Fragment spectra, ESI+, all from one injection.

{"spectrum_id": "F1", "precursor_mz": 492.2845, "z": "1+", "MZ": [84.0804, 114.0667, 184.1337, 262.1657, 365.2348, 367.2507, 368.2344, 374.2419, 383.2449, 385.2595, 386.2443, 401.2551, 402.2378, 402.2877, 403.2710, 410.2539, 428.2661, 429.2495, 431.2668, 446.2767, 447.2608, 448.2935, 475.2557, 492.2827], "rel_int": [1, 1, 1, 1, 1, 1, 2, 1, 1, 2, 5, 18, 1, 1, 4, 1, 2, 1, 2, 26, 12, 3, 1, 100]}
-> Ion C24H38N5O6+, likely [M+H]+ of C24H37N5O6; structure open. Observed at 3.1 min.
Peak formulas, by exact mass: 368.2344 = C22H30N3O2+ | 386.2443 = C22H32N3O3+ | 401.2551 = C22H33N4O3+ (C2H5NO3 lost) | 402.2877 = C22H36N5O2+ (C2H2O4 lost) | 403.2710 = C22H35N4O3+ (C2H3NO3 lost) | 428.2661 = C23H34N5O3+ (CH2O2 + H2O lost) | 429.2495 = C23H33N4O4+ (CH5NO2 lost) | 431.2668 = C23H35N4O4+ (CH3NO2 lost) | 446.2767 = C23H36N5O4+ (CH2O2 lost) | 447.2608 = C23H35N4O5+ (CH3NO lost) | 448.2935 = C23H38N5O4+ (CO2 lost) | 492.2827 = C24H38N5O6+ (precursor)
Candidates for C24H37N5O6 [M+H]+, with the chance of each: O=COCN1CCCN2CCN(CC(=O)O)CCCN(CC1)CC(Cc1ccc([N+](=O)[O-])cc1)C2 (0.35) | not listed (0.65)

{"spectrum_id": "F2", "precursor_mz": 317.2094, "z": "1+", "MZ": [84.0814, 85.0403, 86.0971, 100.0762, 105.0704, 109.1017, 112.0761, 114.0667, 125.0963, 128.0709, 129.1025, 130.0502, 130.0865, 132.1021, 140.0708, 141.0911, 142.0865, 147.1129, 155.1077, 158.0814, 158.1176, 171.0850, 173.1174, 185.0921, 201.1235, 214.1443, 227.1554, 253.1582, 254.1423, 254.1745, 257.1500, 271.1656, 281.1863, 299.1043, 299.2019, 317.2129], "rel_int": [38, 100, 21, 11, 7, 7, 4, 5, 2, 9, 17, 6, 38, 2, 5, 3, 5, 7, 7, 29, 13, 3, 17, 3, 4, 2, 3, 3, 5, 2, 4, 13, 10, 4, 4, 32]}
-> Fragments with one fitting formula: 155.1077 C9H15O2+, 130.0502 C5H8NO3+, 129.1025 C6H13N2O+, 109.1017 C8H13+, 105.0704 C8H9+, 100.0762 C5H10NO+, 86.0971 C5H12N+, 85.0403 C3H5N2O+, 84.0814 C5H10N+. Possible markers: 86.0971 (leucine or isoleucine immonium), 84.0814 (lysine or pipecolate immonium). Observed at 3.2 min.

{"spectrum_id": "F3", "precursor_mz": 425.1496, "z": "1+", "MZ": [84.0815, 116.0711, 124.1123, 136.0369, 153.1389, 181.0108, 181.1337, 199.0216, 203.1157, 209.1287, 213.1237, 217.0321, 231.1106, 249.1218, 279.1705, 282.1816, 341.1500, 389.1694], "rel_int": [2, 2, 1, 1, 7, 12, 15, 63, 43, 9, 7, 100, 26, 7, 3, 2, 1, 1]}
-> Fragments with one fitting formula: 153.1389 C9H17N2+. Formula candidates: C18H25N4O6S+ (96% of fragment height). Observed at 3.2 min.

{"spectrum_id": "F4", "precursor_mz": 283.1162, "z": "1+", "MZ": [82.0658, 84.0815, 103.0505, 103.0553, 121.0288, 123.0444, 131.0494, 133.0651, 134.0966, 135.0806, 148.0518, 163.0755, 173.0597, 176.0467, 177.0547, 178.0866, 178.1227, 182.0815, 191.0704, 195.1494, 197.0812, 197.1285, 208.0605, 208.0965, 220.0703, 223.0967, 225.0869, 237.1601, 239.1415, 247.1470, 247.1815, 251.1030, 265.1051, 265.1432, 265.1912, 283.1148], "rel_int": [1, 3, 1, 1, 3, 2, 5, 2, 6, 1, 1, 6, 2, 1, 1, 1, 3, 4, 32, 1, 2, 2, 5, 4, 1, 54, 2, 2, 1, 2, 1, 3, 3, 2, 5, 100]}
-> Fragments with one fitting formula: 134.0966 C9H12N+, 84.0815 C5H10N+. Observed at 3.4 min.

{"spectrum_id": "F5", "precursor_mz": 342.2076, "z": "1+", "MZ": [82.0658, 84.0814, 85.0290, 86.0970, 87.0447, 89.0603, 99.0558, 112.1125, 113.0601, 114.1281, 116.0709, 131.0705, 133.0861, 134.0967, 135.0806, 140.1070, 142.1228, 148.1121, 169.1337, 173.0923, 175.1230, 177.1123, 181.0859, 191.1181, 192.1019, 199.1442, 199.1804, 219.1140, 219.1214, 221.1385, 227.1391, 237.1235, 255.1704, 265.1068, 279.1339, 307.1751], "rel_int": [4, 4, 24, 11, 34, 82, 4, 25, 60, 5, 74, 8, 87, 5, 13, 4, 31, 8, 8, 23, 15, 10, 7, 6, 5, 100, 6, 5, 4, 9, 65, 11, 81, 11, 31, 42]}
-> Fragments with one fitting formula: 148.1121 C10H14N+, 131.0705 C6H11O3+, 116.0709 C5H10NO2+, 114.1281 C7H16N+, 113.0601 C6H9O2+, 112.1125 C7H14N+, 89.0603 C4H9O2+, 87.0447 C4H7O2+, 86.0970 C5H12N+, 85.0290 C4H5O2+. Possible markers: 89.0603 (polyethylene glycol unit). Observed at 3.5 min.

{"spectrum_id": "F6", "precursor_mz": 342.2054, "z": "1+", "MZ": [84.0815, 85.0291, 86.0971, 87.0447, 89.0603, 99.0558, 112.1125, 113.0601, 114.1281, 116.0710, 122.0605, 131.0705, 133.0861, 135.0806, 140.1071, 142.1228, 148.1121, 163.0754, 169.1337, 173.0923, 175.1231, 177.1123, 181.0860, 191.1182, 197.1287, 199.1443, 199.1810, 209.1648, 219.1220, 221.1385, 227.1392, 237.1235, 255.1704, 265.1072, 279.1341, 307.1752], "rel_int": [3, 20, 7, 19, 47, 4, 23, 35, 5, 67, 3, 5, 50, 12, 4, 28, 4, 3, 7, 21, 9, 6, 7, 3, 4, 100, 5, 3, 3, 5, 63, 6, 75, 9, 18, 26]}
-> Fragments with one fitting formula: 133.0861 C6H13O3+, 116.0710 C5H10NO2+, 113.0601 C6H9O2+, 112.1125 C7H14N+, 89.0603 C4H9O2+, 87.0447 C4H7O2+, 86.0971 C5H12N+, 85.0291 C4H5O2+. Possible markers: 133.0861 (polyethylene glycol unit), 89.0603 (polyethylene glycol unit). Observed at 3.5 min.

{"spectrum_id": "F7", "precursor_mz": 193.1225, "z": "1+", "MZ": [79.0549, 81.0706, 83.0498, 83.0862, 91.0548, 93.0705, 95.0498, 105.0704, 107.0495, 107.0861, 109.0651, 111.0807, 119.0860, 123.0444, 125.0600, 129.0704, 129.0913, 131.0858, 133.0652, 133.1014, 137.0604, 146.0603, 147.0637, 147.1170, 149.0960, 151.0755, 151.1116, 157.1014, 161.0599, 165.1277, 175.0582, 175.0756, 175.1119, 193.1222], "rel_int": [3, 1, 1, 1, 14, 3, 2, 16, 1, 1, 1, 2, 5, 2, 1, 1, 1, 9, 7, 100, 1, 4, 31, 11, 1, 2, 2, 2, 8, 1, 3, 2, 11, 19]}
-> Likely Jasmonic acid, CCC=CCC1C(=O)CCC1CC(=O)O (C12H18O3, [M+H-H2O]+). Observed at 3.5 min.
Peak formulas, by exact mass: 91.0548 = C7H7+ | 105.0704 = C8H9+ (C4H8O2 lost) | 119.0860 = C9H11+ (C3H6O2 lost) | 131.0858 = C10H11+ (C2H6O2 lost) | 133.0652 = C9H9O+ (C3H8O lost) | 133.1014 = C10H13+ (C2H4O2 lost) | 147.1170 = C11H15+ (CH2O2 lost) | 175.1119 = C12H15O+ (H2O lost) | 193.1222 = C12H17O2+ (precursor)
Candidates for C12H18O3 [M+H-H2O]+, with the chance of each: Jasmonic acid, CCC=CCC1C(=O)CCC1CC(=O)O (0.73) | not listed (0.27)

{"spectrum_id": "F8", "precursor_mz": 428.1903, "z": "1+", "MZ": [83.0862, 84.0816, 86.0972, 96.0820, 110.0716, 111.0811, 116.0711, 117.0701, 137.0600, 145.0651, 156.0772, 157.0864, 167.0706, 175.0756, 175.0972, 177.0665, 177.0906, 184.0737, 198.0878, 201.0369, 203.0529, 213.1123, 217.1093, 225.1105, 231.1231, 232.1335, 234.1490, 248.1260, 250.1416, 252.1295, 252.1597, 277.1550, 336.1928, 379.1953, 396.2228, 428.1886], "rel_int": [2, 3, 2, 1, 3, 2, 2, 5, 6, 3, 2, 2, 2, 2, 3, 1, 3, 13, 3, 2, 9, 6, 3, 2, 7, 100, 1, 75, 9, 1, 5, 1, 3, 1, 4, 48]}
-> Ion C18H31NNaO9+, likely [M+Na]+ of C18H31NO9; structure open. A better scan would help confirm this. Observed at 3.5 min.
Peak formulas, by exact mass: 117.0701 = C9H9+ | 137.0600 = C8H9O2+ | 203.0529 = C6H12NaO6+ | 213.1123 = C11H17O4+ | 231.1231 = C11H19O5+ | 232.1335 = C14H18NO2+ | 248.1260 = C12H19NNaO3+ | 250.1416 = C12H21NNaO3+ | 252.1597 = C14H22NO3+ | 428.1886 = C18H31NNaO9+ (precursor)

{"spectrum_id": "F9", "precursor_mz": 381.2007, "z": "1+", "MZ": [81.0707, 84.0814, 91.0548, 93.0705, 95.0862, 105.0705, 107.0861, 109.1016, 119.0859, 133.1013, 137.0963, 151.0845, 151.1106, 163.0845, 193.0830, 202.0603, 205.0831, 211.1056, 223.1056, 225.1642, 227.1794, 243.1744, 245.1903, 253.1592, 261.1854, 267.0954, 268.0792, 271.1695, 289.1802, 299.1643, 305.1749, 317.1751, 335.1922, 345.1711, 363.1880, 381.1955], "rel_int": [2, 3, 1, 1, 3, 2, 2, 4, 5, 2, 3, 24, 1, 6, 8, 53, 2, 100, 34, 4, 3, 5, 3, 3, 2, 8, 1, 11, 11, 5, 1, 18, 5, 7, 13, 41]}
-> Ion C17H30N2NaO6+, likely [M+Na]+ of C17H30N2O6; structure open. Likely class: Carboxylic acids and derivatives. Another ion of the same compound would help confirm this. Observed at 3.6 min.
Peak formulas, by exact mass: 119.0859 = C9H11+ | 151.0845 = C6H12N2NaO+ | 163.0845 = C7H12N2NaO+ | 211.1056 = C8H16N2NaO3+ | 223.1056 = C9H16N2NaO3+ | 267.0954 = C10H16N2NaO5+

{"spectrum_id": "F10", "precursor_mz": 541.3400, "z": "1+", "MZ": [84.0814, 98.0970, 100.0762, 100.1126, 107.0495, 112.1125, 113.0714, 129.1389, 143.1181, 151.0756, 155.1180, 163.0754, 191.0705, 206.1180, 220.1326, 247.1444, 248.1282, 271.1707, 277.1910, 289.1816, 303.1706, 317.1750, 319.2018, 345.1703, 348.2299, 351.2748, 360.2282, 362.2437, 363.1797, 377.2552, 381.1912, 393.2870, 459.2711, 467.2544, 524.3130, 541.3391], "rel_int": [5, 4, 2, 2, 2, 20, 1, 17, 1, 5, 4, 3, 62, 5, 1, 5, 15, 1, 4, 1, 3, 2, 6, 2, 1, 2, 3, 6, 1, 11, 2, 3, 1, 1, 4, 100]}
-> Ion C30H45N4O5+, likely [M+H]+ of C30H44N4O5; structure open. Observed at 3.6 min.
Peak formulas, by exact mass: 84.0814 = C5H10N+ | 98.0970 = C6H12N+ | 112.1125 = C7H14N+ | 129.1389 = C7H17N2+ | 151.0756 = C9H11O2+ | 155.1180 = C8H15N2O+ | 163.0754 = C10H11O2+ | 191.0705 = C11H11O3+ | 206.1180 = C12H16NO2+ | 247.1444 = C14H19N2O2+ | 248.1282 = C14H18NO3+ | 277.1910 = C16H25N2O2+ | 303.1706 = C17H23N2O3+ | 319.2018 = C18H27N2O3+ | 360.2282 = C20H30N3O3+ | 362.2437 = C20H32N3O3+ | 377.2552 = C20H33N4O3+ | 393.2870 = C21H37N4O3+ | 524.3130 = C30H42N3O5+ (NH3 lost) | 541.3391 = C30H45N4O5+ (precursor)

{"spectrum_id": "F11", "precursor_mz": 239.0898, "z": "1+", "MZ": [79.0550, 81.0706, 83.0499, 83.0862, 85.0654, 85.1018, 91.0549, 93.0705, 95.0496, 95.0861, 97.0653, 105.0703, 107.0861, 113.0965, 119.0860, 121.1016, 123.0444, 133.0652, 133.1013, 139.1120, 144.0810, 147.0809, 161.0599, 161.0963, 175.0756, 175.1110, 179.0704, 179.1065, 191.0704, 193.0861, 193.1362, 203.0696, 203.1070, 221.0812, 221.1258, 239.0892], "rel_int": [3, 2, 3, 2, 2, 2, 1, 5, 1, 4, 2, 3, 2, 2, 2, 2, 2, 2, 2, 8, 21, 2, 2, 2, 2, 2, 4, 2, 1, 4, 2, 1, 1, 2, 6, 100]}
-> Fragments with one fitting formula: 144.0810 C10H10N+, 133.1013 C10H13+, 123.0444 C7H7O2+, 113.0965 C7H13O+, 107.0861 C8H11+, 97.0653 C6H9O+, 95.0861 C7H11+, 95.0496 C6H7O+, 93.0705 C7H9+, 85.1018 C6H13+, 85.0654 C5H9O+, 83.0862 C6H11+, 83.0499 C5H7O+, 81.0706 C6H9+, 79.0550 C6H7+. Observed at 3.6 min.

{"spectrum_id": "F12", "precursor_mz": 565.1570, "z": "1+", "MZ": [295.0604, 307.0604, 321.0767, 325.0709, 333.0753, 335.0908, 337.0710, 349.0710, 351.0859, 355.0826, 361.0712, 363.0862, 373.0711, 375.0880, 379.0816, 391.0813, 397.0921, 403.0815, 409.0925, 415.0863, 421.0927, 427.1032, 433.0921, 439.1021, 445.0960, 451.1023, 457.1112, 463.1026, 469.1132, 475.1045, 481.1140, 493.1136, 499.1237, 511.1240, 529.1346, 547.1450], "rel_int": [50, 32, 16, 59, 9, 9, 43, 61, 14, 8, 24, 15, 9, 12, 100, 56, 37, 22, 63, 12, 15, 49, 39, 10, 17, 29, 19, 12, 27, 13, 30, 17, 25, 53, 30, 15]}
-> Composition C26H29O14+; not identified further. Likely class: Flavonoids. Observed at 3.7 min.
Peak formulas, by exact mass: 295.0604 = C17H11O5+ | 307.0604 = C18H11O5+ | 321.0767 = C19H13O5+ | 325.0709 = C18H13O6+ | 335.0908 = C20H15O5+ | 337.0710 = C19H13O6+ | 351.0859 = C20H15O6+ | 355.0826 = C19H15O7+ | 397.0921 = C21H17O8+ | 403.0815 = C23H15O7+ | 415.0863 = C17H19O12+ | 421.0927 = C23H17O8+ | 427.1032 = C22H19O9+ | 433.0921 = C24H17O8+ | 439.1021 = C23H19O9+ | 451.1023 = C24H19O9+ | 463.1026 = C25H19O9+ | 469.1132 = C24H21O10+ (C2H8O4 lost) | 475.1045 = C26H19O9+ (H10O5 lost) | 481.1140 = C25H21O10+ (CH8O4 lost) | 493.1136 = C26H21O10+ (H8O4 lost) | 499.1237 = C25H23O11+ (CH6O3 lost) | 511.1240 = C26H23O11+ (3 H2O lost) | 529.1346 = C26H25O12+ (2 H2O lost) | 547.1450 = C26H27O13+ (H2O lost)

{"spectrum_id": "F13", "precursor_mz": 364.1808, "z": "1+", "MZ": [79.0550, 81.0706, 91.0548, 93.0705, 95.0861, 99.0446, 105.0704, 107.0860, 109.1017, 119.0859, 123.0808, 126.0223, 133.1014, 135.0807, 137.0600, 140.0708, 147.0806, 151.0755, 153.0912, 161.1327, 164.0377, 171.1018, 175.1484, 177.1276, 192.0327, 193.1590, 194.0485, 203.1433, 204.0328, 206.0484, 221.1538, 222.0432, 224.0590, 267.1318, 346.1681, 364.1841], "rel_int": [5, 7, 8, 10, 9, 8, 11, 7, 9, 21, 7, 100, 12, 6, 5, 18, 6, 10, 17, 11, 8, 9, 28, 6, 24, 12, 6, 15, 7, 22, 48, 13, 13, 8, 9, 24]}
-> Fragments with one fitting formula: 161.1327 C12H17+, 135.0807 C9H11O+, 133.1014 C10H13+, 123.0808 C8H11O+, 119.0859 C9H11+, 109.1017 C8H13+, 107.0860 C8H11+, 105.0704 C8H9+, 99.0446 C5H7O2+, 95.0861 C7H11+, 93.0705 C7H9+, 91.0548 C7H7+, 81.0706 C6H9+, 79.0550 C6H7+. Formula candidates: C16H30NO6S+ (100% of fragment height). Observed at 3.8 min.

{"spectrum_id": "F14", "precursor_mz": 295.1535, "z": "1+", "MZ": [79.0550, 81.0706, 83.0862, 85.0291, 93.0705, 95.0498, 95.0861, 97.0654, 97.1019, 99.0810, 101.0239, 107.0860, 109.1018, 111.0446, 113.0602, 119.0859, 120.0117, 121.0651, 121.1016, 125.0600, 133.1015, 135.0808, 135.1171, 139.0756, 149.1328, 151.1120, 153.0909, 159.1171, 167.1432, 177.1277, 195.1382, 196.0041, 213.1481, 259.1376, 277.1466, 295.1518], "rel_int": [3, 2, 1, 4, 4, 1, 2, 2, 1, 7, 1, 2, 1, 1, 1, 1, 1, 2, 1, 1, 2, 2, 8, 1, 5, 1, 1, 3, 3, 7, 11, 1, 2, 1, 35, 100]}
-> Ion formula probably C14H24NaO5+. Another ion of the same compound would help confirm this. Observed at 4.2 min.
Peak formulas, by exact mass: 79.0550 = C6H7+ | 81.0706 = C6H9+ | 85.0291 = C4H5O2+ | 93.0705 = C7H9+ | 95.0861 = C7H11+ | 97.0654 = C6H9O+ | 99.0810 = C6H11O+ | 107.0860 = C8H11+ | 121.0651 = C8H9O+ | 133.1015 = C10H13+ | 135.0808 = C9H11O+ | 135.1171 = C10H15+ | 149.1328 = C11H17+ | 159.1171 = C12H15+ | 167.1432 = C11H19O+ | 177.1277 = C12H17O+ | 195.1382 = C12H19O2+ | 213.1481 = C12H21O3+ (C2H3NaO2 lost) | 295.1518 = C14H24NaO5+ (precursor)

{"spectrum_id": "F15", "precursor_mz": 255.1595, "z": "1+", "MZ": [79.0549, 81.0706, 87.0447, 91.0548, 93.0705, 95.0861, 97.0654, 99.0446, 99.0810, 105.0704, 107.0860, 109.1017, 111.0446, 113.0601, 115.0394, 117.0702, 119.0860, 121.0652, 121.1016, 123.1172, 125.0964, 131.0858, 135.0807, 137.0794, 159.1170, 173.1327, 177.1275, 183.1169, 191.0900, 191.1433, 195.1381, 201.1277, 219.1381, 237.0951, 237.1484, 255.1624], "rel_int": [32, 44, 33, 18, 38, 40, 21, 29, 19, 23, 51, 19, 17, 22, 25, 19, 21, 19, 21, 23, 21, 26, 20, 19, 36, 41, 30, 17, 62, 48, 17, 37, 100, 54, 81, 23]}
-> Ion C14H23O4+, likely [M+H]+ of C14H22O4; structure open. Observed at 4.2 min.
Peak formulas, by exact mass: 79.0549 = C6H7+ | 81.0706 = C6H9+ | 87.0447 = C4H7O2+ | 91.0548 = C7H7+ | 93.0705 = C7H9+ | 95.0861 = C7H11+ | 97.0654 = C6H9O+ | 99.0446 = C5H7O2+ | 99.0810 = C6H11O+ | 105.0704 = C8H9+ | 107.0860 = C8H11+ | 109.1017 = C8H13+ | 111.0446 = C6H7O2+ | 113.0601 = C6H9O2+ | 115.0394 = C5H7O3+ | 117.0702 = C9H9+ | 119.0860 = C9H11+ | 121.0652 = C8H9O+ | 121.1016 = C9H13+ | 123.1172 = C9H15+ | 125.0964 = C8H13O+ | 131.0858 = C10H11+ | 135.0807 = C9H11O+ | 159.1170 = C12H15+ (C2H8O4 lost) | 173.1327 = C13H17+ (CH6O4 lost) | 177.1275 = C12H17O+ (C2H6O3 lost) | 183.1169 = C14H15+ (H8O4 lost) | 191.1433 = C13H19O+ (CH2O2 + H2O lost) | 195.1381 = C12H19O2+ (C2H4O2 lost) | 201.1277 = C14H17O+ (3 H2O lost) | 219.1381 = C14H19O2+ (2 H2O lost) | 237.1484 = C14H21O3+ (H2O lost) | 255.1624 = C14H23O4+ (precursor)

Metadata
Species: Mus musculus
Acquired on: Q Exactive
Preparation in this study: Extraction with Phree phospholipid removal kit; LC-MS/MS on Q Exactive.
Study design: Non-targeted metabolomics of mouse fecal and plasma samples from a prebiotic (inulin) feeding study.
Sample: treatment: inulin prebiotic; extract: Phree phospholipid removal kit
Title: Plasma and Fecal Samples
